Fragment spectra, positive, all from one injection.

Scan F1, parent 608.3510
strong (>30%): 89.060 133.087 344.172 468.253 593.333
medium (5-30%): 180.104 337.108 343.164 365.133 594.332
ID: Low-mass fragments fit 133.087 C6H13O3+, 89.060 C4H9O2+. Possible markers: 133.087 (polyethylene glycol unit), 89.060 (polyethylene glycol unit). Retention time: 3.3 min.

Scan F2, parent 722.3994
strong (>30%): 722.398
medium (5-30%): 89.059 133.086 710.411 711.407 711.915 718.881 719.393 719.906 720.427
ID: Low-mass fragments fit 133.086 C6H13O3+, 89.059 C4H9O2+. Possible markers: 133.086 (polyethylene glycol unit), 89.059 (polyethylene glycol unit). Retention time: 3.4 min.

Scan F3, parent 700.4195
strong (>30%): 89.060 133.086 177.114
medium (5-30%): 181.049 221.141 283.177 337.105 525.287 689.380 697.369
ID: Low-mass fragments fit 133.086 C6H13O3+, 89.060 C4H9O2+. Possible markers: 133.086 (polyethylene glycol unit), 89.060 (polyethylene glycol unit). Retention time: 3.4 min.

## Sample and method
Organism or sample type: Homo sapiens
Instrument: maXis
Material: feces
Data set: Danone fermentation study
MassIVE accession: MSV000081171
